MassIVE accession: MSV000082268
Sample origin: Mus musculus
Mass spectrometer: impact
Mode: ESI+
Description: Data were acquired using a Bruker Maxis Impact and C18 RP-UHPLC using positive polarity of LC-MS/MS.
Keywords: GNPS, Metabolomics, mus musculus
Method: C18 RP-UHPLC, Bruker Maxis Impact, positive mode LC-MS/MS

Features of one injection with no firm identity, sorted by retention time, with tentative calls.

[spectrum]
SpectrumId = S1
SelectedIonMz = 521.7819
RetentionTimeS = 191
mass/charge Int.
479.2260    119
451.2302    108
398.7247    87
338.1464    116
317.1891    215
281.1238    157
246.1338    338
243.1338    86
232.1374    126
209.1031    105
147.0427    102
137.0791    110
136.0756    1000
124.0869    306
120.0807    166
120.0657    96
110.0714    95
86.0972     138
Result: Small ions: 136.0756 C8H10NO+, 124.0869 C6H10N3+. Commonly read as 136.0756 (tyrosine immonium), though other structures fit.

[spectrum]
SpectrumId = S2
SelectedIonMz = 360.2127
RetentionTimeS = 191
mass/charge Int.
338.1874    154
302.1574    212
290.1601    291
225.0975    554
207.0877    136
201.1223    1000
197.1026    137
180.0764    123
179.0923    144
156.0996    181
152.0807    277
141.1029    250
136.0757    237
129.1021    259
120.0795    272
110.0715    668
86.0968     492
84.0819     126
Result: Ion C16H30N3O6+, likely [M+H]+ of C16H29N3O6; structure open. Confidence 0.82.
Peak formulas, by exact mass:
290.1601 = C13H24NO6+ loss of C3H6N2
201.1223 = C9H17N2O3+
197.1026 = C7H17O6+
180.0764 = C8H10N3O2+
152.0807 = C7H10N3O+
141.1029 = C7H13N2O+
136.0757 = C8H10NO+
110.0715 = C5H8N3+
86.0968 = C5H12N+

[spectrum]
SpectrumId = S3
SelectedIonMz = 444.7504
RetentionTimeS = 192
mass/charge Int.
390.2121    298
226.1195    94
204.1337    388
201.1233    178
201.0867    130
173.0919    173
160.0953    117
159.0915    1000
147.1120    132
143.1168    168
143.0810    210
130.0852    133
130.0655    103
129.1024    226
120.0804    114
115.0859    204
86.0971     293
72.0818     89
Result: Small ions: 173.0919 C7H13N2O3+, 159.0915 C10H11N2+, 147.1120 C6H15N2O2+, 143.0810 C6H11N2O2+, 130.0655 C9H8N+, 115.0859 C5H11N2O+. Commonly read as 159.0915 (tryptophan immonium), though other structures fit.

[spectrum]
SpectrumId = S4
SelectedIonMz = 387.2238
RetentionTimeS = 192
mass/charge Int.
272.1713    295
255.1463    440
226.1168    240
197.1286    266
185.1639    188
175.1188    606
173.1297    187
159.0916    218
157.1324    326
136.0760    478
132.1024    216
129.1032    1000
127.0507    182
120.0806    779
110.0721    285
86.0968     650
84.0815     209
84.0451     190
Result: Small ions: 159.0916 C10H11N2+, 136.0760 C8H10NO+, 132.1024 C6H14NO2+, 86.0968 C5H12N+. Commonly read as 159.0916 (tryptophan immonium), 136.0760 (tyrosine immonium), 86.0968 (leucine or isoleucine immonium), though other structures fit.

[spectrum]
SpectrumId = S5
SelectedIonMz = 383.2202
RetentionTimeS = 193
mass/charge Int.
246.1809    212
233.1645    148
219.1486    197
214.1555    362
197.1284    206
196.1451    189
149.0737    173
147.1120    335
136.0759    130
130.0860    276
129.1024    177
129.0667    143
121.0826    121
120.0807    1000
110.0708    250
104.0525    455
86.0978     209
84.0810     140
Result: Small ions: 147.1120 C6H15N2O2+, 136.0759 C8H10NO+, 130.0860 C6H12NO2+, 110.0708 C5H8N3+, 84.0810 C5H10N+. Commonly read as 110.0708 (histidine immonium), though other structures fit.

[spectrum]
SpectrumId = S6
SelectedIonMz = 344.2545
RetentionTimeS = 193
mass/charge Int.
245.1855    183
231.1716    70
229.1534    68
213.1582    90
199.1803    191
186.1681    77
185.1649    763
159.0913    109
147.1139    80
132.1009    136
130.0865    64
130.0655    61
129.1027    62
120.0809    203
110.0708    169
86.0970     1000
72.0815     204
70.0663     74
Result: [M+H]+ of C17H33N3O4; a weak lead is Val-Leu-Ile, CCC(C)C(NC(=O)C(CC(C)C)NC(=O)C(N)C(C)C)C(=O)O or something close to it. Likely class: Polypeptides. Confidence 0.51.
Chance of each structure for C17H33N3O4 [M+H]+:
Val-Ile-Ile, CCC(C)C(NC(=O)C(NC(=O)C(N)C(C)C)C(C)CC)C(=O)O: 0.06
Val-Ile-Leu, CCC(C)C(NC(=O)C(N)C(C)C)C(=O)NC(CC(C)C)C(=O)O: 0.04
Val-Leu-Ile, CCC(C)C(NC(=O)C(CC(C)C)NC(=O)C(N)C(C)C)C(=O)O: 0.03
none of these: 0.87
Peak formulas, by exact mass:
245.1855 = C12H25N2O3+ loss of C5H9NO
229.1534 = C11H21N2O3+
199.1803 = C11H23N2O+
185.1649 = C10H21N2O+
159.0913 = C10H11N2+
132.1009 = C6H14NO2+
130.0865 = C6H12NO2+
130.0655 = C9H8N+
110.0708 = C5H8N3+
86.0970 = C5H12N+
72.0815 = C4H10N+

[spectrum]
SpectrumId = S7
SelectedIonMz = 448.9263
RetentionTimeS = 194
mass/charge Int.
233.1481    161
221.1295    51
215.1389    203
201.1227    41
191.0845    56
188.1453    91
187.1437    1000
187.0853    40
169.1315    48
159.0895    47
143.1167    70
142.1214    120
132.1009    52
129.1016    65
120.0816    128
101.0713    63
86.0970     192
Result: Small ions: 101.0713 C4H9N2O+, 86.0970 C5H12N+. Commonly read as 86.0970 (leucine or isoleucine immonium), though other structures fit.

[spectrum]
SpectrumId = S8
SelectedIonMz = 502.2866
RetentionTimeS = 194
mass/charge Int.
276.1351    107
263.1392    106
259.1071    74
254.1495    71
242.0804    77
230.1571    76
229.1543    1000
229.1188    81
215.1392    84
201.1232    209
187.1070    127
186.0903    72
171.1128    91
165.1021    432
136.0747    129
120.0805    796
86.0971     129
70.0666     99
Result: Ion C22H40N5O8+, likely [M+H]+ of C22H39N5O8; structure open. A better scan would help confirm this. Confidence 0.89.
Peak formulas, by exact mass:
276.1351 = C16H20O4+•
263.1392 = C14H19N2O3+
259.1071 = C14H15N2O3+
254.1495 = C12H20N3O3+
242.0804 = C14H12NO3+
229.1543 = C11H21N2O3+
229.1188 = C10H17N2O4+
215.1392 = C10H19N2O3+
201.1232 = C9H17N2O3+
187.1070 = C8H15N2O3+
186.0903 = C12H12NO+
171.1128 = C8H15N2O2+
165.1021 = C9H13N2O+
136.0747 = C8H10NO+
86.0971 = C5H12N+
